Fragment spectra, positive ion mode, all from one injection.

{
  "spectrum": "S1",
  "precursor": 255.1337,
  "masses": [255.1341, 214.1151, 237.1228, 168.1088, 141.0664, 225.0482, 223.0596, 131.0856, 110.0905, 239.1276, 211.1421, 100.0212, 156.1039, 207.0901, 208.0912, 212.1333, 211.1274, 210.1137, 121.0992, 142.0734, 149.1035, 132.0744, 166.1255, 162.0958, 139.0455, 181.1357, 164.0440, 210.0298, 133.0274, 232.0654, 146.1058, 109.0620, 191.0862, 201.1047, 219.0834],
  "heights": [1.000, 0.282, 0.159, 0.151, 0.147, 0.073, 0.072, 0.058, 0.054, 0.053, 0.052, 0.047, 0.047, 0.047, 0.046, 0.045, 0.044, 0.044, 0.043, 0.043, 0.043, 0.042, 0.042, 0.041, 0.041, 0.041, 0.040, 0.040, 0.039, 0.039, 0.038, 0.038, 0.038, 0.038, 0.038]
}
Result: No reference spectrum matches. No confident formula. Losses from the precursor: H2O to 237.1228, CO2 to 211.1421, CH3NO to 210.1137. Elutes at 619 s.

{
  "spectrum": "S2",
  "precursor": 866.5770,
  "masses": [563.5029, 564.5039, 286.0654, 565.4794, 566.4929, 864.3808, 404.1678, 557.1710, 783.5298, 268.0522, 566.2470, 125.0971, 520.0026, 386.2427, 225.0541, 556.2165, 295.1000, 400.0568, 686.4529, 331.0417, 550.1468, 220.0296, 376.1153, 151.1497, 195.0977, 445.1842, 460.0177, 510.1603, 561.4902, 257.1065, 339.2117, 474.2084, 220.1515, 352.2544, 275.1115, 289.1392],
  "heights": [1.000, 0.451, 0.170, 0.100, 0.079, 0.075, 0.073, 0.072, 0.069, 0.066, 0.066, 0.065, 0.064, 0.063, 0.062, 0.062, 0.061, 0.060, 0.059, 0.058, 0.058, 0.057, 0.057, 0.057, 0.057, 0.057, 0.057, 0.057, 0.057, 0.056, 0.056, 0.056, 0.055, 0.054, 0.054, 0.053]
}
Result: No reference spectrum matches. No confident formula. Low-mass fragments fit 151.1497 C11H19+. Elutes at 664 s.

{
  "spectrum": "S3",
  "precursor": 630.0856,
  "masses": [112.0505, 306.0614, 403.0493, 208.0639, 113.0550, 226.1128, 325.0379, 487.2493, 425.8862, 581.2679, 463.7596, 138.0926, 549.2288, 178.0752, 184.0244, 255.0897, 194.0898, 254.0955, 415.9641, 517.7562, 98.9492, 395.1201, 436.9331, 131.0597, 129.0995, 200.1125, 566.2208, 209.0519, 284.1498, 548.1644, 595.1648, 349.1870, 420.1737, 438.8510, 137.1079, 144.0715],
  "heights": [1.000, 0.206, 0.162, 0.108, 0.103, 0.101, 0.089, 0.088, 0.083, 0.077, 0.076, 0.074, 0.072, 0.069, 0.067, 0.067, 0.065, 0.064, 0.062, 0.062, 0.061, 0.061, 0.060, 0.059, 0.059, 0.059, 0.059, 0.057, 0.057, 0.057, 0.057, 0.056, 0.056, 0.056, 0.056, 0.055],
  "ion": ["", "", "", "", "", "", "", "", "", "", "", "C8H12NO+", "", "", "", "", "", "", "", "", "", "", "", "C8H7N2+", "", "C7H14N5O2+", "", "", "", "", "", "C17H25N4O4+", "C15H26N5O9+", "", "", ""]
}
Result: Ion formula probably C18H26N5O16P2+. Elutes at 972 s.
Possible structures for C18H25N5O16P2 [M+H]+ (probability): Nc1ccn(C2OC(COP(=O)(O)OP(=O)(O)OCC3OC(n4ccc(=O)[nH]c4=O)C(O)C3O)C(O)C2O)c(=O)n1, p=8%; Nc1ccn(C2OC(COP(=O)(O)O)C(OP(=O)(O)OCC3OC(n4ccc(=O)[nH]c4=O)C(O)C3O)C2O)c(=O)n1, p=3%; none of these, p=89%

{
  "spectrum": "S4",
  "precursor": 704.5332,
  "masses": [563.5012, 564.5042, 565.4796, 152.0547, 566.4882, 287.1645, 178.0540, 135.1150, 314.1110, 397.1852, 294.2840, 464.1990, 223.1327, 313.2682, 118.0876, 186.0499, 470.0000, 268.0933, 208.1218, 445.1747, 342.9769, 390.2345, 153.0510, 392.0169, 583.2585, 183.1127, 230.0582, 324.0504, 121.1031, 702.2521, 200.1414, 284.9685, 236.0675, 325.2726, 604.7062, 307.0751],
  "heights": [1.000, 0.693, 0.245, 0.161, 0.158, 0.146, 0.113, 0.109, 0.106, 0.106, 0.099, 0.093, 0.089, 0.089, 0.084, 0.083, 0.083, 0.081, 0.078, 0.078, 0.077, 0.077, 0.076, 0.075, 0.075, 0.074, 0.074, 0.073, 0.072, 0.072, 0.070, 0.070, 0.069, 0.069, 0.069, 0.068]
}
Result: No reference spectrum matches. No confident formula. Low-mass fragments fit 121.1031 C9H13+, 118.0876 C5H12NO2+. Elutes at 1122 s.

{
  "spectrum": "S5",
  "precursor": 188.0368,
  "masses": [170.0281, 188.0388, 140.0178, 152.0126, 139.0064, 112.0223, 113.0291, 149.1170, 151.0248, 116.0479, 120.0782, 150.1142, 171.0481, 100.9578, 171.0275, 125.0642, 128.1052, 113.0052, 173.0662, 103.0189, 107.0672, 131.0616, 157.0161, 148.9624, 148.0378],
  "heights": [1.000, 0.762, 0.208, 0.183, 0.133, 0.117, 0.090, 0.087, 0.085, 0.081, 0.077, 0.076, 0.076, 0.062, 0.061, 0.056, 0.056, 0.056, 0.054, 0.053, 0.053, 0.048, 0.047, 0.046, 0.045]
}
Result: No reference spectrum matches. Tentative formulas, best first: C7H10NO3S+ 0.66. Top candidate: [M+H]+ of C7H9NO3S. If C7H10NO3S+: main product ions: 170.0281 C7H8NO2S+, 140.0178 C6H6NOS+, 113.0052 C5H5OS+, 112.0223 C5H6NS+. Elutes at 647 s.

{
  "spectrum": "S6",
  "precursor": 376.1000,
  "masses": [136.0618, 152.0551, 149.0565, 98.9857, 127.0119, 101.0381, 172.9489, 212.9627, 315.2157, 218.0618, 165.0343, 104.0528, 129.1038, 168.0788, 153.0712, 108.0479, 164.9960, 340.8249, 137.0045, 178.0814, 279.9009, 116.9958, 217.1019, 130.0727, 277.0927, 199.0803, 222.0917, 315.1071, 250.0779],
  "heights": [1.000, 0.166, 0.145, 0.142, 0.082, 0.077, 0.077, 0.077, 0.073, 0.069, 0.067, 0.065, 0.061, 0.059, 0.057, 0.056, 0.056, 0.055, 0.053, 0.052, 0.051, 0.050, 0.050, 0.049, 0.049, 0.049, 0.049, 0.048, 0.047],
  "ion": ["", "", "C4H9N2O4+", "", "", "C8H5+", "", "", "", "", "", "", "C6H13N2O+", "", "", "", "", "", "", "C5H12N3O4+", "", "", "", "", "", "", "", "", ""]
}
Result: Ion formula probably C12H19N5O7P+. Elutes at 979 s.
Possible structures for C12H18N5O7P [M+H]+ (probability): CCOP(=O)(O)OC1C(CO)OC(n2cnc3c(N)ncnc32)C1O (in silico), p=5%; CCOP(=O)(O)OCC1OC(n2cnc3c(N)ncnc32)C(O)C1O, p=5%; COP(=O)(OC)OCC1OC(n2cnc3c(N)ncnc32)C(O)C1O, p=4%; none of these, p=86%

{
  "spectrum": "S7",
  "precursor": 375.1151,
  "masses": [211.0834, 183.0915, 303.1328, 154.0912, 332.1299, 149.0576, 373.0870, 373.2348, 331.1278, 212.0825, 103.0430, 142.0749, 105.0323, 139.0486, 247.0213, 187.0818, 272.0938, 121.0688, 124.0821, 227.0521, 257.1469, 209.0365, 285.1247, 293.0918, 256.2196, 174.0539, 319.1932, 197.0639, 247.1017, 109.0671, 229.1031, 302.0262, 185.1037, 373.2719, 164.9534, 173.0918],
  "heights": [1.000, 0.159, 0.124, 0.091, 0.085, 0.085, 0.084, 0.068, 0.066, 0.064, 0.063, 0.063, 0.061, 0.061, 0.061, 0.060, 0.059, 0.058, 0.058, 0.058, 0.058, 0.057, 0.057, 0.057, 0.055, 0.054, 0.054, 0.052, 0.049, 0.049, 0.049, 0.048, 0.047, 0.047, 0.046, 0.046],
  "ion": ["", "C12H11N2+", "", "", "", "", "", "", "C15H20N2NaO5+ (loss of CO2)", "", "", "", "", "", "", "", "C15H14NO4+", "", "", "C8H12NaO6+", "", "", "", "", "", "", "", "C6H13O7+", "", "", "", "C12H9NNaO7+ (loss of C4H11N)", "C10H14N2Na+", "", "", ""]
}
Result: Ion formula probably C16H20N2NaO7+. Another ion of the same compound would help confirm this. Elutes at 698 s.

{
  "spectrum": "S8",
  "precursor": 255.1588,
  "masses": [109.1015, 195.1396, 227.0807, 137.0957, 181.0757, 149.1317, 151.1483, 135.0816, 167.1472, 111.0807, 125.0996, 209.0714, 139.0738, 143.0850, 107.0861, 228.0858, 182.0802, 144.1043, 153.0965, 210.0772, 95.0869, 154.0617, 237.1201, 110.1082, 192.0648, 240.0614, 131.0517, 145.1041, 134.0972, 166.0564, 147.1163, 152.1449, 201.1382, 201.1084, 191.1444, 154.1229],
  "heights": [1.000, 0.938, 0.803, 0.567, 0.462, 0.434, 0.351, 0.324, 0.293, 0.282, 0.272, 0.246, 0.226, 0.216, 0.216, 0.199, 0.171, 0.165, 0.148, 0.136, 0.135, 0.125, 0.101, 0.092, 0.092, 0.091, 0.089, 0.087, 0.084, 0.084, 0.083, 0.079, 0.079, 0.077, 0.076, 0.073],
  "ion": ["C8H13+", "C12H19O2+ (loss of C2H4O2)", "", "C9H13O+", "", "C11H17+", "C11H19+", "C9H11O+", "", "C7H11O+", "", "", "C8H11O2+", "C11H11+", "C8H11+", "", "", "", "", "", "C7H11+", "", "", "", "", "", "", "", "", "", "C11H15+", "", "", "", "C13H19O+ (loss of CH2O2 + H2O)", ""]
}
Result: Ion formula probably C14H23O4+. Elutes at 628 s.

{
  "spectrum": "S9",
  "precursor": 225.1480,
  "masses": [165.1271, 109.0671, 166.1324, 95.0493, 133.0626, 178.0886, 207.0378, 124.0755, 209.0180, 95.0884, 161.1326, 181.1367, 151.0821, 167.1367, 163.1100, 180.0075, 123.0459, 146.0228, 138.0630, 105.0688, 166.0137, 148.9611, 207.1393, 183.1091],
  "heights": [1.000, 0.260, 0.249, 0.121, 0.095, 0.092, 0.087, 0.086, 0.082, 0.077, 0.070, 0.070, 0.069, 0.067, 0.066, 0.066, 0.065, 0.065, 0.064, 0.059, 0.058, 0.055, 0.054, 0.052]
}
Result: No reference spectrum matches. Tentative formulas, best first: C13H21O3+ 0.63. Top candidate: [M+H]+ of C13H20O3. If C13H21O3+: assigned ions: 207.1393 C13H19O2+, 165.1271 C11H17O+, 163.1100 C11H15O+, 161.1326 C12H17+, 123.0459 C7H7O2+, 105.0688 C8H9+, 95.0493 C6H7O+. Losses from the precursor: C2H4O2 to 165.1271. Elutes at 665 s.

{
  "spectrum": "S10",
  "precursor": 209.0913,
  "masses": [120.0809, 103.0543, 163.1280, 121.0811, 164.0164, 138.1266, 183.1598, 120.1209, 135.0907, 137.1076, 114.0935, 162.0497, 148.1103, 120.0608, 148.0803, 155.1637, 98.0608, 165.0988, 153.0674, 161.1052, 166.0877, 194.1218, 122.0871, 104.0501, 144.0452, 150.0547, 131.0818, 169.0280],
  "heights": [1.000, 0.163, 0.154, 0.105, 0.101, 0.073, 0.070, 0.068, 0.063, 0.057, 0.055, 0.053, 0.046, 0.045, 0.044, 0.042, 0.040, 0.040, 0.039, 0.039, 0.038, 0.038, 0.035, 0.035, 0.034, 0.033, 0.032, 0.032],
  "ion": ["C8H10N+ (loss of C2H3NO3)", "C8H7+", "", "", "", "", "", "", "C8H11N2+ (loss of C2H2O3)", "C8H13N2+ (loss of C2O3)", "", "", "", "", "", "", "C5H8NO+", "", "", "", "", "", "", "", "", "", "", ""]
}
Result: Ion formula probably C10H13N2O3+. Likely class: Carboxylic acids and derivatives. Elutes at 571 s.
Possible structures for C10H12N2O3 [M+H]+ (probability): N-carbamoylphenylalanine, NC(=O)NC(Cc1ccccc1)C(=O)O, p=20%; none of these, p=80%

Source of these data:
Source given for the study: Colostethus panamansis
Instrument: maXis
Study design: Bacterial isolates cultured from the skin of Panamanian rocket frogs were extracted and profiled by LC-MS/MS to map metabolites onto a 3D frog model. Isolates come from dorsal and ventral body regions of four frogs. Controls include an R2A medium blank and pure compounds.
Setting: dorsal skin
Extract: ethyl acetate
Medium: R2A broth
Title: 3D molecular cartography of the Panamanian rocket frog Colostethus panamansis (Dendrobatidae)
